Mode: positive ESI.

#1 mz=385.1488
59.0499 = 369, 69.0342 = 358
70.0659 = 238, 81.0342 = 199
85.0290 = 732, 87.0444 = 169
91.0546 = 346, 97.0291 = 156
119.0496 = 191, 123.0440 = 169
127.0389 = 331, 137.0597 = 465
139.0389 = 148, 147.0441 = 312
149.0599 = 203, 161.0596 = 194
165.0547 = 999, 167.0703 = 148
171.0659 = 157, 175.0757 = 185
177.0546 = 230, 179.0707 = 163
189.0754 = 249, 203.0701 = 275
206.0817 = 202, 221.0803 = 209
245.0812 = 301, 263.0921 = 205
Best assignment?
By mass alone: 139.0389 C7H7O3+, 127.0389 C6H7O3+, 123.0440 C7H7O2+, 91.0546 C7H7+, 87.0444 C4H7O2+, 85.0290 C4H5O2+. Often a marker: 91.0546 (benzyl or tropylium); isomers are possible. Energy setting: 27.5.

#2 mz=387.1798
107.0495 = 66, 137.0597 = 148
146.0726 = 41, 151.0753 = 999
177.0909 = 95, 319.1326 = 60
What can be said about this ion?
Tentatively Arctigenin methyl ether, COc1ccc(CC2COC(=O)C2Cc2ccc(OC)c(OC)c2)cc1OC (C22H26O6, [M+H]+). Energy setting: 27.5.
Peaks: 107.0495 C7H7O+ | 137.0597 C8H9O2+ | 151.0753 C9H11O2+ | 177.0909 C11H13O2+ | 319.1326 C21H19O3+ (loss of CH8O3)
Ranked candidates for C22H26O6 [M+H]+: Arctigenin methyl ether, COc1ccc(CC2COC(=O)C2Cc2ccc(OC)c(OC)c2)cc1OC (0.52) | something else (0.48)

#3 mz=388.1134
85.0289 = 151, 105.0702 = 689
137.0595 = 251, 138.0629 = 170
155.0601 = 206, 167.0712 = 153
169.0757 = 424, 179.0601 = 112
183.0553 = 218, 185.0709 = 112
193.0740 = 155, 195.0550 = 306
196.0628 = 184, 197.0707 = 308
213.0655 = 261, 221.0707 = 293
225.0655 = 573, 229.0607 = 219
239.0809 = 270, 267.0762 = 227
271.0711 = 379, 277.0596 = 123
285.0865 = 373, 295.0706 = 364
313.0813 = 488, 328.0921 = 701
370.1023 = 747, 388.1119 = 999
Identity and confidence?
Neutral losses: H2O to 370.1023, C2H4O2 to 328.0921, C2H5NO2 to 313.0813. By mass alone: 105.0702 C8H9+, 85.0289 C4H5O2+. Ranked ion formulas (unconfirmed): C14H24NNaO8P+, score 0.13; C15H24ClNNaO7+, score 0.08. Energy setting: 27.5.

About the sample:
Source given for the study: Cinnamomum camphora
MS platform: Q Exactive
Study: Reference metabolome of Cinnamomum camphora, several tissues, redundant spectra removed
